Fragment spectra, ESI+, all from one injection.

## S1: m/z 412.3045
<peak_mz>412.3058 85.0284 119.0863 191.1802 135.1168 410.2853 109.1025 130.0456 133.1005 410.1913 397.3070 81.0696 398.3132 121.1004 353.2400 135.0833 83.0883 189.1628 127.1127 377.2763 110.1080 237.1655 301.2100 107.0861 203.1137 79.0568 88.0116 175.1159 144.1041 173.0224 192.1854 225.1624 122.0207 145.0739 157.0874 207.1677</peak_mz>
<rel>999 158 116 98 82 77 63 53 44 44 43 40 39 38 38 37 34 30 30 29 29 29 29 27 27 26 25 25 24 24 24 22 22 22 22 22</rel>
<ion>"C23H42NO5+ precursor" "C4H5O2+" "C9H11+" "C14H23+" "C10H15+" "" "C8H13+" "" "C10H13+" "" "" "C6H9+" "" "C9H13+" "" "" "" "C14H21+" "C8H15O+" "" "" "" "" "C8H11+" "" "" "" "" "" "" "" "C17H21+ loss of C6H21NO5" "" "" "C8H13O3+" ""</ion>
Annotation: Ion formula probably C23H42NO5+. Retention time: 389 s.

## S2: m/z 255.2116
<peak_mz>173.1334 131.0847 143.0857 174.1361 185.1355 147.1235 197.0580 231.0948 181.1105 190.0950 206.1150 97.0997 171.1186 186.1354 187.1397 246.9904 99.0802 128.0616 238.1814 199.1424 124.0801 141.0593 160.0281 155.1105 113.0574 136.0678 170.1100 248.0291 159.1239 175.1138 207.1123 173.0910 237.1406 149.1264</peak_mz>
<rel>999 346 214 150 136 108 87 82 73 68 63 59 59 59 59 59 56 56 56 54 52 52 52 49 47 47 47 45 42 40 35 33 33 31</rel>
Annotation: Tentative formulas, best first: C19H27+ 0.62. Assuming C19H27+: peaks explained: 173.1334 C13H17+, 143.0857 C11H11+, 131.0847 C10H11+, 97.0997 C7H13+. Retention time: 390 s.

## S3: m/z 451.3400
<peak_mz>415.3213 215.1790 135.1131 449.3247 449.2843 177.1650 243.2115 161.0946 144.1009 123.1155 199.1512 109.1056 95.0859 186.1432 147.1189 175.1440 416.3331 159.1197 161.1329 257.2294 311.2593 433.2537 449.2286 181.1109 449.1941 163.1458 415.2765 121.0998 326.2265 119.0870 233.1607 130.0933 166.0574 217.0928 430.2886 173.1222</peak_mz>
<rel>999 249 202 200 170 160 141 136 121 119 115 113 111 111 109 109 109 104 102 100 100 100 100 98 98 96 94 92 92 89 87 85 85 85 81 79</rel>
<ion>"C27H43O3+ loss of 2 H2O" "C16H23+" "" "" "" "C13H21+" "C18H27+" "C11H13O+" "" "C9H15+" "" "" "C7H11+" "" "" "" "" "" "C12H17+" "" "C19H35O3+ loss of C8H12O2" "" "" "" "" "" "" "C9H13+" "" "C9H11+" "" "" "" "" "" ""</ion>
Annotation: Ion formula probably C27H47O5+. Retention time: 393 s.

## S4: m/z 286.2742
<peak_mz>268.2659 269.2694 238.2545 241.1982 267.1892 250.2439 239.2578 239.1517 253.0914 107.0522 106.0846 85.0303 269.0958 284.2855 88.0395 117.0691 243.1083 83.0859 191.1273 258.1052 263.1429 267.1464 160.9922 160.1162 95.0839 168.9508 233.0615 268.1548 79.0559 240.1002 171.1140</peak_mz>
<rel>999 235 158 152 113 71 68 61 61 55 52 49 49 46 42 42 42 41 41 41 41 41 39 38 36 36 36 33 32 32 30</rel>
<ion>"C17H34NO+ loss of H2O" "" "C16H32N+ loss of CH4O2" "" "" "" "" "" "" "" "C4H12NO2+ loss of C13H24" "" "" "" "C3H6NO2+ loss of C14H30" "" "" "C6H11+" "" "" "" "" "" "" "" "" "" "" "" "" ""</ion>
Annotation: Ion C17H36NO2+, likely [M+H]+ of C17H35NO2; structure open. Retention time: 389 s.

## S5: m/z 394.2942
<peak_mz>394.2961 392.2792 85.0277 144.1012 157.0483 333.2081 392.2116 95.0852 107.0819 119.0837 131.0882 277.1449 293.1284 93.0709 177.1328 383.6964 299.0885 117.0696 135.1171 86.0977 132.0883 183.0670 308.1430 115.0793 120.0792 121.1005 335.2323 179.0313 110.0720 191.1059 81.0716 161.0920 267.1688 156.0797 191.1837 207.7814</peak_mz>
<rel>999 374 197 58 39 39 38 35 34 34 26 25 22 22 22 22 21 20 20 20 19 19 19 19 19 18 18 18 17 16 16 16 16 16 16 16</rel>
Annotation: The ion is C23H40NO4+. Retention time: 389 s.

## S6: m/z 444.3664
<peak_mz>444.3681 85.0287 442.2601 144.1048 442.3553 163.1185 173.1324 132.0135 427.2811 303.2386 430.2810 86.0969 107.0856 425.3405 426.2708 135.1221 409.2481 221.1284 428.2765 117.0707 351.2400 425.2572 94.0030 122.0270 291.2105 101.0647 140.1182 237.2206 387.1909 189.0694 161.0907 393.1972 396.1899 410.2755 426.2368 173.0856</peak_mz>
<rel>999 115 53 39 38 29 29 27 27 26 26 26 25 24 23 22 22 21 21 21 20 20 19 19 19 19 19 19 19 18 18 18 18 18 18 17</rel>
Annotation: Ion formula probably C25H50NO5+. This scan alone may not settle the call. Retention time: 388 s.

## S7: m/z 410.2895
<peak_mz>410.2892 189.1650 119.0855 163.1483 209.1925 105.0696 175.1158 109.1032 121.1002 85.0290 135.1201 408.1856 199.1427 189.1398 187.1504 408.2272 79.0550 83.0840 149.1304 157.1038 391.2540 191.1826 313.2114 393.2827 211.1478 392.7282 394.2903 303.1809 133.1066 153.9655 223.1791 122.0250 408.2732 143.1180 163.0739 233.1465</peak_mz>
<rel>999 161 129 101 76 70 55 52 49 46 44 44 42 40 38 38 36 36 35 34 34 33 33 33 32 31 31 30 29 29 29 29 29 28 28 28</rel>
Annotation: Ion formula probably C23H40NO5+. Retention time: 378 s.

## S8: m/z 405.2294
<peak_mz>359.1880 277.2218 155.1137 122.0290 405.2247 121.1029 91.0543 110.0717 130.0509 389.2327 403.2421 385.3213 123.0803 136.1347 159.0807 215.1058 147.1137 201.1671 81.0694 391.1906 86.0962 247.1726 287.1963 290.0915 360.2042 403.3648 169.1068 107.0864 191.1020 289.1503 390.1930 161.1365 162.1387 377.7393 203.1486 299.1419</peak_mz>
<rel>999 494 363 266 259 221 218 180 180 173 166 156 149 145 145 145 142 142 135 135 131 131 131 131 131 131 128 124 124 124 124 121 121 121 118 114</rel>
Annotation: Mass differences fit C2H6O to 359.1880. Low-mass fragments fit 107.0864 C8H11+, 86.0962 C5H12N+. Retention time: 380 s.

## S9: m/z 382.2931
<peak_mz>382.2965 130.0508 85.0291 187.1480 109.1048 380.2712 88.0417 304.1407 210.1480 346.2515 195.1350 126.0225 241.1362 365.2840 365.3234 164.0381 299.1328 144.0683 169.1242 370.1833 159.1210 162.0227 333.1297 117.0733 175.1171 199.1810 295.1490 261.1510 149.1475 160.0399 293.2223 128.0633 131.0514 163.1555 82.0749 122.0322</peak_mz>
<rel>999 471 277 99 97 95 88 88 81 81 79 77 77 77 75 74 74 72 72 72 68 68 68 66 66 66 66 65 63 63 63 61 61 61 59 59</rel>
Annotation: Ion formula probably C22H40NO4+. This scan alone may not settle the call. Retention time: 380 s.

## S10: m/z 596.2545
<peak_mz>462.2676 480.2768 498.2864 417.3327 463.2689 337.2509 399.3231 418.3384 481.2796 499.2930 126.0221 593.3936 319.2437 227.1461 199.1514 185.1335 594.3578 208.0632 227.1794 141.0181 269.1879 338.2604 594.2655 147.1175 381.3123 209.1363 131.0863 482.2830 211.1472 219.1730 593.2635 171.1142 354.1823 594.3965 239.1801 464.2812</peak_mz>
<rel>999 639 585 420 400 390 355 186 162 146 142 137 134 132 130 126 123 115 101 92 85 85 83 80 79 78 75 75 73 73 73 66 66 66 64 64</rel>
<ion>"" "" "C26H44NO6S+ loss of H2O4S" "" "" "C24H33O+" "" "" "" "C26H43O9+ loss of H3NOS2" "C2H8NO3S+" "" "" "C13H23OS+" "C12H23S+" "C14H17+" "" "C7H14NO4S+" "C17H23+" "C6H5O4+" "C19H25O+" "" "" "C11H15+" "" "" "C10H11+" "" "C16H19+" "C15H23O+" "" "" "" "" "" ""</ion>
Annotation: Tentatively 3-Sulfocholyltaurine, CC(CCC(=O)NCCS(=O)(=O)O)C1CCC2C3C(O)CC4CC(OS(=O)(=O)O)CCC4(C)C3CC(O)C12C or a related isomer (C26H45NO10S2, [M+H]+). Class: Steroids and steroid derivatives. Retention time: 381 s.
Candidates for C26H45NO10S2 [M+H]+, with the chance of each: 3-Sulfocholyltaurine, CC(CCC(=O)NCCS(=O)(=O)O)C1CCC2C3C(O)CC4CC(OS(=O)(=O)O)CCC4(C)C3CC(O)C12C 32%; CC(CCC(=O)NCCS(=O)(=O)O)C1CCC2C3C(OS(=O)(=O)O)CC4CC(O)CCC4(C)C3CC(O)C12C 7%; CC(CCC(=O)NCCS(=O)(=O)O)C1CCC2C3C(OS(=O)(=O)O)C(O)C4CC(O)CCC4(C)C3CCC12C 3%; not listed 58%

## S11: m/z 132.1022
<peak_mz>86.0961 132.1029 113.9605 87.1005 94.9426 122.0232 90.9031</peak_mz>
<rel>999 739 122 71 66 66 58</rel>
<ion>"C5H12N+ loss of CH2O2" "C6H14NO2+ precursor" "" "" "" "" ""</ion>
Annotation: Tentatively Leucine, CC(C)CC(N)C(=O)O or a related isomer (C6H13NO2, [M+H]+). Class: Carboxylic acids and derivatives. Retention time: 386 s.
Candidates for C6H13NO2 [M+H]+, with the chance of each: Leucine, CC(C)CC(N)C(=O)O 60%; Isoleucine, CCC(C)C(N)C(=O)O 6%; not listed 34%

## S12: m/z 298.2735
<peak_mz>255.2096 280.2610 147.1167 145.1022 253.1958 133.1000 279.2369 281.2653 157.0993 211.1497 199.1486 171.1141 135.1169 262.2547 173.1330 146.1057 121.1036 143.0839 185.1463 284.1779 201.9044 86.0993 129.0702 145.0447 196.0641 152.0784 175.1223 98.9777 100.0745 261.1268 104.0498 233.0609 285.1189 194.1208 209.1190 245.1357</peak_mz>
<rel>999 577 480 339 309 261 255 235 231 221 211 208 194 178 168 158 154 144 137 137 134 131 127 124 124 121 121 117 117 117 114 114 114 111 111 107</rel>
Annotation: Ion formula probably C18H36NO2+. Some main peaks are unassigned, so the spectrum may be mixed. Retention time: 380 s.

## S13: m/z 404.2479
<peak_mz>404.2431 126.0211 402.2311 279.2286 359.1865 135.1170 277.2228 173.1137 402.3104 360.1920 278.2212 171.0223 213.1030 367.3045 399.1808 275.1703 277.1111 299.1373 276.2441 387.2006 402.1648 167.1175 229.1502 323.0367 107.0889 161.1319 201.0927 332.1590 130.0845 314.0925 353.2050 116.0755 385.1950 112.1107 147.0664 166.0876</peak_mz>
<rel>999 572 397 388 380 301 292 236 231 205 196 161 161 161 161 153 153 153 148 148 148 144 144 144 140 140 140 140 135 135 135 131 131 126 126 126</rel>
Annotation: Ion formula probably C20H38NO5S+. This scan alone may not settle the call. Retention time: 392 s.

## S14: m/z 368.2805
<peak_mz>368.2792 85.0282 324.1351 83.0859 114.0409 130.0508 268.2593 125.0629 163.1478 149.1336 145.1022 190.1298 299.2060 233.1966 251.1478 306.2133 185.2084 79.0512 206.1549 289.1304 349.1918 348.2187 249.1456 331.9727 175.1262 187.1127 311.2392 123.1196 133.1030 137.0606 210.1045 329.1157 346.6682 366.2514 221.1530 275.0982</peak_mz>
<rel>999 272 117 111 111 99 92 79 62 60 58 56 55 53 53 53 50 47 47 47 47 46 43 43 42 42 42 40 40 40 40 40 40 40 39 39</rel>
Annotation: Ion formula probably C21H38NO4+. Retention time: 383 s.

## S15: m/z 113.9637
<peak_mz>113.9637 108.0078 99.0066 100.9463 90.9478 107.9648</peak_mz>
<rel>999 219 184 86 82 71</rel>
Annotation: Probably not a sample metabolite as such: iron adduct ion, FeC2H4NO+. This scan alone may not settle the call. Retention time: 386 s.

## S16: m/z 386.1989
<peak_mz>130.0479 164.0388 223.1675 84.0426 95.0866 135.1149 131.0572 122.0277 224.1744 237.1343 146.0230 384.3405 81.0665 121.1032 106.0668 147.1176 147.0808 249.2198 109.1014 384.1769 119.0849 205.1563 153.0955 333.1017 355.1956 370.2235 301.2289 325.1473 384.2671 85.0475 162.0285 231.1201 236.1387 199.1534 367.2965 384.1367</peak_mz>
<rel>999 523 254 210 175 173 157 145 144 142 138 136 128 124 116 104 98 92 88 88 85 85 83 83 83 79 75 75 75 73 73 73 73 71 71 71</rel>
<ion>"" "C5H10NO3S+" "C14H23O2+ loss of C5H9NO3S" "C4H6NO+" "C7H11+" "" "" "C3H8NO2S+" "" "" "" "" "" "" "C4H12NS+" "C11H15+" "C10H11O+" "C17H29O+ loss of C2H3NO4S" "C8H13+" "" "C9H11+" "C14H21O+ loss of C5H11NO4S" "" "" "" "" "" "C17H25O4S+ loss of C2H7NO" "" "" "" "C11H19O5+ loss of C8H13NS" "" "C12H23S+ loss of C7H9NO5" "" ""</ion>
Annotation: Ion formula probably C19H32NO5S+. This scan alone may not settle the call. Retention time: 379 s.

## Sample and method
Organism: Mus musculus
Mass spectrometer: maXis
Preparation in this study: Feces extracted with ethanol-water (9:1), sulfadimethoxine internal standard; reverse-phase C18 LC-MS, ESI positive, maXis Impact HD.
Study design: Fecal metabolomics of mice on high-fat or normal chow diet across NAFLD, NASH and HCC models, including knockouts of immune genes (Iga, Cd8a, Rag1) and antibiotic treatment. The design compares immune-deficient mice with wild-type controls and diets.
This injection: method: reverse phase C18, ESI positive, maXis Impact HD; material: feces; health: NASH, obesity, HCC,CD8KO, ABX; time: 11 months; extract: ethanol-water (9:1); strain: C57Bl/6; treatment: high-fat diet; genotype: Cd8a knockout; antibiotics: ampicillin, vancomycin, neomycin, metronidazole
Title: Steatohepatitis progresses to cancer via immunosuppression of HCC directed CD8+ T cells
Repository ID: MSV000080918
